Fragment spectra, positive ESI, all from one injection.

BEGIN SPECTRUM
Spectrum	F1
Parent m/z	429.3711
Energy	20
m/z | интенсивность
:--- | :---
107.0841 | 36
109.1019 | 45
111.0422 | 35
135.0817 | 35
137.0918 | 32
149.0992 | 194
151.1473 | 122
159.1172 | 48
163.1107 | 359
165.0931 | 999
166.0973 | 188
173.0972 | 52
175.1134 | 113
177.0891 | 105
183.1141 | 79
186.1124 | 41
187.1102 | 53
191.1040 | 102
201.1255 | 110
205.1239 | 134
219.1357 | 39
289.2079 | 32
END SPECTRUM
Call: Ion formula C29H49O2+; adduct and structure open. A better scan would help confirm this. Much of the strong signal is not assigned to this ion. RT = 225 s

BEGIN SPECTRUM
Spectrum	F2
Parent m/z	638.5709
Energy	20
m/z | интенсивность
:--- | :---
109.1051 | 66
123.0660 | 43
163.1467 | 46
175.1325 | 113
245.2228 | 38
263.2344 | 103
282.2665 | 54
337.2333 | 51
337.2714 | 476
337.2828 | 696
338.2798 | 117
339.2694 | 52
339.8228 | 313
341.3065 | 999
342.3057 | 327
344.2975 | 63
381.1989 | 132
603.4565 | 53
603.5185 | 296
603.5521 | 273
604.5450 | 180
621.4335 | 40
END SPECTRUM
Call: Likely formula C39H72O5 ([M+NH4]+, ion C39H76NO5+). RT = 333 s

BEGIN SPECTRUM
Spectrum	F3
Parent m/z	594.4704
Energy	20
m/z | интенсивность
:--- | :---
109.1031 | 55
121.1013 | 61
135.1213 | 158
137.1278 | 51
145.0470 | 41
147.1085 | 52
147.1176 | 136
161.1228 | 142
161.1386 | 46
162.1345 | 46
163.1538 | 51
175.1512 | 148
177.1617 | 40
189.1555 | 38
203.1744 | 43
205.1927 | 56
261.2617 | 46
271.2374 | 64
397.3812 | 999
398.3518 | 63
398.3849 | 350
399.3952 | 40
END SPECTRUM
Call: [M+NH4]+ of C35H60O6; probably Daucosterol, CCC(CCC(C)C1CCC2C3CC=C4CC(OC5OC(CO)C(O)C(O)C5O)CCC4(C)C3CCC12C)C(C)C or a near isomer. Likely class: Steroids and steroid derivatives. A better scan would help confirm this. Confidence 0.83. RT = 203 s.
Chance of each structure for C35H60O6 [M+NH4]+: Daucosterol, CCC(CCC(C)C1CCC2C3CC=C4CC(OC5OC(CO)C(O)C(O)C5O)CCC4(C)C3CCC12C)C(C)C (0.23); CCC(CCC(C)C1CCC2C3CC=C4CC(OC5OC(O)C(O)C(O)C5CO)CCC4(C)C3CCC12C)C(C)C (0.05); other (0.72)
Peak formulas, by exact mass: 121.1013: C9H13+; 147.1176: C11H15+; 397.3812: C29H49+

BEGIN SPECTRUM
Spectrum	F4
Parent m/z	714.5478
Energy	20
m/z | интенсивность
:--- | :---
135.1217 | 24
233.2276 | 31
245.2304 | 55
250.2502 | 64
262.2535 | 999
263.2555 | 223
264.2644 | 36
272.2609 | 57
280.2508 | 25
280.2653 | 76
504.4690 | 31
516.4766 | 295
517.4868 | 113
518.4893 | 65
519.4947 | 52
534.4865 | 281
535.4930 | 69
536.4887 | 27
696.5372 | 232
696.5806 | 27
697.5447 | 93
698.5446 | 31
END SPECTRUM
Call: Tentatively the lipid HexCer 34:2;O3 (C40H75NO9, [M+H]+). Confidence 0.53. RT = 226 s.
Peak formulas, by exact mass: 262.2535: C18H32N+; 280.2653: C18H34NO+; 516.4766: C34H62NO2+; 517.4868: C34H63NO2+•; 519.4947: C38H63+; 534.4865: C34H64NO3+; 696.5372: C40H74NO8+ (H2O lost)

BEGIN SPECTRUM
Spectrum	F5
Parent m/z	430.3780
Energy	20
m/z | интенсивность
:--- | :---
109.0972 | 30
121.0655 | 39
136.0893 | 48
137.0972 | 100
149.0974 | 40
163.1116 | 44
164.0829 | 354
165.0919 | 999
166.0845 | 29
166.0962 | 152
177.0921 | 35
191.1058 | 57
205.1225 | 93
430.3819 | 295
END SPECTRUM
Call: Tentative composition C29H49O2+. What was isolated is the M+1 isotope of that ion. Confidence 0.77. RT = 262 s

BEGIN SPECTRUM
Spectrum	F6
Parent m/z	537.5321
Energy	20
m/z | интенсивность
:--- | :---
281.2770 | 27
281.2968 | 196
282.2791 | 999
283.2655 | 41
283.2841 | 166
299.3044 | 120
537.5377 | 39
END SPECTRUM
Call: Tentatively N-[2-(hexadecanoylamino)ethyl]hexadecanamide, CCCCCCCCCCCCCCCC(=O)NCCNC(=O)CCCCCCCCCCCCCCC or a related isomer (C34H68N2O2, [M+H]+). Likely class: Fatty Acyls. Confidence 0.68. RT = 281 s.
Chance of each structure for C34H68N2O2 [M+H]+: N-[2-(hexadecanoylamino)ethyl]hexadecanamide, CCCCCCCCCCCCCCCC(=O)NCCNC(=O)CCCCCCCCCCCCCCC (0.68); other (0.32)
Peak formulas, by exact mass: 281.2968: C18H37N2+; 282.2791: C18H36NO+; 299.3044: C18H39N2O+; 537.5377: C34H69N2O2+ precursor

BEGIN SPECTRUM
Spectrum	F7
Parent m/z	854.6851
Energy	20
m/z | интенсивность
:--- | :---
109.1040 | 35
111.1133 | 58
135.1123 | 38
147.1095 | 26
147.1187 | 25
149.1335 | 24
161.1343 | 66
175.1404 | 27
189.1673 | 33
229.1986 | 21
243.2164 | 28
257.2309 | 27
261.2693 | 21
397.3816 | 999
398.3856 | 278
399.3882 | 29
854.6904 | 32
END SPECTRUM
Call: CCC=CCC=CCC=CCCCCCCCC(=O)OCC1OC(OC2CCC3(C)C(=CCC4C3CCC3(C)C(C(C)CCC(CC)C(C)C)CCC43)C2)C(O)C(O)C1O or a close isomer (C53H88O7, [M+NH4]+). Likely class: Steroids and steroid derivatives. A better scan would help confirm this. Confidence 0.93. RT = 340 s.
Chance of each structure for C53H88O7 [M+NH4]+: CCC=CCC=CCC=CCCCCCCCC(=O)OCC1OC(OC2CCC3(C)C(=CCC4C3CCC3(C)C(C(C)CCC(CC)C(C)C)CCC43)C2)C(O)C(O)C1O (0.24); other (0.76)
Peak formulas, by exact mass: 397.3816: C29H49+; 854.6904: C53H92NO7+ precursor

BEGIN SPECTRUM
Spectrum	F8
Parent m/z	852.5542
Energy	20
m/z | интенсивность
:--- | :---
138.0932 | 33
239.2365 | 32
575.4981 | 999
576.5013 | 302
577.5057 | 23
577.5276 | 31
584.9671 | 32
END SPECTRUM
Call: Tentative composition C43H83NO13P+. Confidence 0.85. RT = 223 s

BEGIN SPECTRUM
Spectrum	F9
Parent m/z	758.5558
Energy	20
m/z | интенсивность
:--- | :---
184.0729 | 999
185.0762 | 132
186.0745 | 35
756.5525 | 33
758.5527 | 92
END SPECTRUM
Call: Likely the lipid PC 34:3 (C42H78NO8P, [M+H]+). What was isolated is the M+2 isotope of that ion. Confidence 0.82. RT = 240 s

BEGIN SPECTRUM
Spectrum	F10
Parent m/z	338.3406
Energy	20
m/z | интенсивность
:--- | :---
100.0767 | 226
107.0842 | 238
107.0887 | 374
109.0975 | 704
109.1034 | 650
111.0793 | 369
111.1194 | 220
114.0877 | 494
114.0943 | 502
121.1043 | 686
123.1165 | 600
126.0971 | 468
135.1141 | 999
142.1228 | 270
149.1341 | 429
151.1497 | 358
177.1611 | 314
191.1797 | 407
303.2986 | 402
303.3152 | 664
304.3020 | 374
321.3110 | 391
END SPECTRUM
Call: Ion formula C22H44NO+; adduct and structure open. Much of the strong signal is not assigned to this ion. RT = 201 s

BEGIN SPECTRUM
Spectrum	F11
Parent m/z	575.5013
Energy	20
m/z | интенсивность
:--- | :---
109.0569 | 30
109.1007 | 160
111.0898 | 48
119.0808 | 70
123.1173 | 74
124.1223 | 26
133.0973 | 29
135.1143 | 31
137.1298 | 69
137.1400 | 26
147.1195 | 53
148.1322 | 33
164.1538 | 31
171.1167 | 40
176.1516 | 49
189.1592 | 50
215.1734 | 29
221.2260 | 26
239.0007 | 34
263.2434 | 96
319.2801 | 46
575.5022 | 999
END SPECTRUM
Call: Tentative composition C37H67O4+. A better scan would help confirm this. RT = 223 s

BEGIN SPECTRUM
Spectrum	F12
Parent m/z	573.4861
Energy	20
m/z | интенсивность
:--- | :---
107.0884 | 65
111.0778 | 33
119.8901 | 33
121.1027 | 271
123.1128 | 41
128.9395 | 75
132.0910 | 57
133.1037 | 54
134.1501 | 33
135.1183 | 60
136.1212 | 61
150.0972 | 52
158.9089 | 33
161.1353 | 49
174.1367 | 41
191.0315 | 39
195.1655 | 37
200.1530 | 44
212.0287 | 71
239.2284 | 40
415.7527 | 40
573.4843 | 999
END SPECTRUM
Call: Tentative composition C37H65O4+. RT = 213 s

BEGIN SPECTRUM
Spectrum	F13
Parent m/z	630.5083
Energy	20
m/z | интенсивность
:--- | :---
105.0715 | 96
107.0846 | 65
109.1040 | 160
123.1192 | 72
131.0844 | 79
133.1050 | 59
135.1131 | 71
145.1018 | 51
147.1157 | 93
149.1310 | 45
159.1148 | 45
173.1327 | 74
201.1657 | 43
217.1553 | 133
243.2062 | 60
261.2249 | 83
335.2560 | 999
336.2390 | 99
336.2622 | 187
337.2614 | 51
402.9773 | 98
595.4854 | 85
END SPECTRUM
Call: Likely formula C39H64O5 ([M+NH4]+, ion C39H68NO5+). Likely class: Glycerolipids. A better scan would help confirm this. Confidence 0.90. RT = 259 s.
Peak formulas, by exact mass: 107.0846: C8H11+; 145.1018: C11H13+; 173.1327: C13H17+; 335.2560: C21H35O3+

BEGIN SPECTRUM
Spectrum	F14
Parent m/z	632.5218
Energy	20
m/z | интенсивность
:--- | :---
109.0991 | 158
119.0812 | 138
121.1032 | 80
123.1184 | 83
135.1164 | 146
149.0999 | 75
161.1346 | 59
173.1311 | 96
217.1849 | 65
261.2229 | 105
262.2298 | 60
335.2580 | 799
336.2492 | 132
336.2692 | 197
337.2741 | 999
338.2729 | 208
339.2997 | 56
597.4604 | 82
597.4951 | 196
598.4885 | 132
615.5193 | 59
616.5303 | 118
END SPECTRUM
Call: Likely formula C39H66O5 ([M+NH4]+, ion C39H70NO5+). Likely class: Glycerolipids. A better scan would help confirm this. Confidence 0.93. RT = 274 s.
Peak formulas, by exact mass: 135.1164: C10H15+; 261.2229: C18H29O+; 335.2580: C21H35O3+; 336.2692: C24H34N+; 337.2741: C21H37O3+

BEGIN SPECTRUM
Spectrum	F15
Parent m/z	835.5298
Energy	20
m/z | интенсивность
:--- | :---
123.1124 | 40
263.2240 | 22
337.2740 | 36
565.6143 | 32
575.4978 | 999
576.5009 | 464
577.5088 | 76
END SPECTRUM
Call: Tentatively the lipid PI 34:2 (C43H79O13P, [M+H]+). Confidence 0.63. RT = 223 s

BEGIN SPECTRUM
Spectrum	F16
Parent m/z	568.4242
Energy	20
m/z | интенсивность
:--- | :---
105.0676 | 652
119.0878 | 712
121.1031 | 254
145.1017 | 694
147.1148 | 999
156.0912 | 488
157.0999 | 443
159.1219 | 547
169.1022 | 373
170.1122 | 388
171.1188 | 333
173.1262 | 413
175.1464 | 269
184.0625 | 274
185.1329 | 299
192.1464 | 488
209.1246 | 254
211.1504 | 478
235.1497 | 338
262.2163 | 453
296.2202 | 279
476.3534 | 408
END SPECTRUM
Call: Low-mass fragments fit 169.1022 C13H13+, 145.1017 C11H13+. RT = 209 s

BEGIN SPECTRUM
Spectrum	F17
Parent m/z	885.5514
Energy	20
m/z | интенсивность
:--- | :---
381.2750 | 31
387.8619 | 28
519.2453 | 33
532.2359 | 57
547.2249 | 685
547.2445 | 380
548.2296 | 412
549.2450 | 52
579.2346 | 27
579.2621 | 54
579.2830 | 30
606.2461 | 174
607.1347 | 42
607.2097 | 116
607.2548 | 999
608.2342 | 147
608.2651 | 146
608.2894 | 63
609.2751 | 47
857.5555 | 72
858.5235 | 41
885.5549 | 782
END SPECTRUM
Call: Likely formula C55H72N4O6 ([M+H]+, ion C55H73N4O6+). Likely class: Tetrapyrroles and derivatives. Confidence 0.85. RT = 311 s.
Chance of each structure for C55H72N4O6 [M+H]+: C=CC1=C(C)C2=NC1=CC1=NC(=C(CC)C1=CO)C=c1[nH]c3c(c1C)C(=O)C(C(=O)OC)C=3C1=NC(=C2)C(C)C1CCC(=O)OCC=C(C)CCCC(C)CCCC(C)CCCC(C)C (0.30); C=CC1=C(C)C2=NC1=CC1=NC(=CC3=NC4=C(C5=NC(=C2)C(C)C5CCC(=O)OCC=C(C)CCCC(C)CCCC(C)CCCC(C)C)C(O)(C(=O)OC)C(=O)C4=C3C)C(CC)=C1C (0.07); C=CC1=C2C=C3N=C(C=c4[nH]c5c(c4C)C(=O)C(C(=O)OC)C=5C4=NC(=CC(=N2)C1=CO)C(C)C4CCC(=O)OCC=C(C)CCCC(C)CCCC(C)CCCC(C)C)C(CC)=C3C (0.04); other (0.59)
Peak formulas, by exact mass: 547.2249: C34H31N2O5+; 547.2445: C36H35O5+; 548.2296: C34H32N2O5+•; 579.2621: C34H35N4O5+; 606.2461: C35H34N4O6+•; 607.2548: C35H35N4O6+; 608.2651: C35H36N4O6+•; 609.2751: C35H37N4O6+; 857.5555: C54H73N4O5+ (CO lost); 885.5549: C55H73N4O6+ precursor

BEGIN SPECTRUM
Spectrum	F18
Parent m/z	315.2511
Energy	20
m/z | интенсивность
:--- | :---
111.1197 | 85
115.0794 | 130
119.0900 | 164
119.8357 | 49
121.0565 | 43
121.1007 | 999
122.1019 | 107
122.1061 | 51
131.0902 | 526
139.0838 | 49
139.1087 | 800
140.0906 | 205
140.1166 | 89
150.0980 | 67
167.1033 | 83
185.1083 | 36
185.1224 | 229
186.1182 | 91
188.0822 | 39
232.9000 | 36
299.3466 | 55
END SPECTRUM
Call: Likely formula C18H34O4 ([M+H]+, ion C18H35O4+). Much of the strong signal is not assigned to this ion. RT = 137 s

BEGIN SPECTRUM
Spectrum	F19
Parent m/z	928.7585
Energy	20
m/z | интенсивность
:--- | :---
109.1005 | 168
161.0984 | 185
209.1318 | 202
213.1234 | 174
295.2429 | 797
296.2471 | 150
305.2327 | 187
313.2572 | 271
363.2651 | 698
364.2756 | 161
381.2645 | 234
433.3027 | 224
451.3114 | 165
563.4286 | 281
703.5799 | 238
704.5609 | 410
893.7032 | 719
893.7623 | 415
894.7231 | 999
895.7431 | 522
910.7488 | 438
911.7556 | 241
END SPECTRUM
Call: Tentatively the lipid HexCer 51:5;O3 (C57H103NO9, [M+H-H2O]+). Confidence 0.56. RT = 321 s.
Peak formulas, by exact mass: 109.1005: C8H13+; 209.1318: C16H17+; 295.2429: C22H31+; 305.2327: C16H33O5+; 364.2756: C26H36O+•; 381.2645: C22H37O5+; 563.4286: C34H59O6+; 704.5609: C43H76O7+•; 894.7231: C56H96NO7+ (CH6O lost); 910.7488: C57H100NO7+ (H2O lost); 911.7556: C57H101NO7+•

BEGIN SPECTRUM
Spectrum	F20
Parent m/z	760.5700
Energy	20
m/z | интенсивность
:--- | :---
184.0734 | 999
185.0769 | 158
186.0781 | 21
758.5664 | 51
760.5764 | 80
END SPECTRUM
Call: Likely the lipid PC 34:2 (C42H80NO8P, [M+H]+). What was isolated is the M+2 isotope of that ion. Confidence 0.75. RT = 252 s

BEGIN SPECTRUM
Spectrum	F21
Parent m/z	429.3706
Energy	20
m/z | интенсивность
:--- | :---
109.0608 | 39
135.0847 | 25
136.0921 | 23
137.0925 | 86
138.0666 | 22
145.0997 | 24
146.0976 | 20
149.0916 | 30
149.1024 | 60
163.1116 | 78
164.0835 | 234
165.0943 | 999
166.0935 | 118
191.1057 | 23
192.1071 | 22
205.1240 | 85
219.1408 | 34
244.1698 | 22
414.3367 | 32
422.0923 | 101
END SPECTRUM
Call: Ion formula C29H49O2+; adduct and structure open. Much of the strong signal is not assigned to this ion. RT = 265 s

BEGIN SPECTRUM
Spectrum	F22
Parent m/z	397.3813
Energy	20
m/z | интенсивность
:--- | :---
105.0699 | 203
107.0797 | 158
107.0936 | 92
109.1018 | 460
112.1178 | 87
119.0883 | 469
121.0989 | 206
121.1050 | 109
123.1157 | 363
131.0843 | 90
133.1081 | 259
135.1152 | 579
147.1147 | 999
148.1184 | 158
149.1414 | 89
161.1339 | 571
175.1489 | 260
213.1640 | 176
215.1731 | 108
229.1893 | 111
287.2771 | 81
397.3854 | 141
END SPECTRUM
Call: Tentative composition C29H49+. Possibly formed in the source. Much of the strong signal is not assigned to this ion. RT = 204 s

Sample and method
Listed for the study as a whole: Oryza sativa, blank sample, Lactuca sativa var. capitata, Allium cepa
Instrument: Waters Xevo G2 Q-Tof
Run details: biomaterial provider: Hoshi University; tissue: pericarp; organism: Citrus sphaerocarpa
Title: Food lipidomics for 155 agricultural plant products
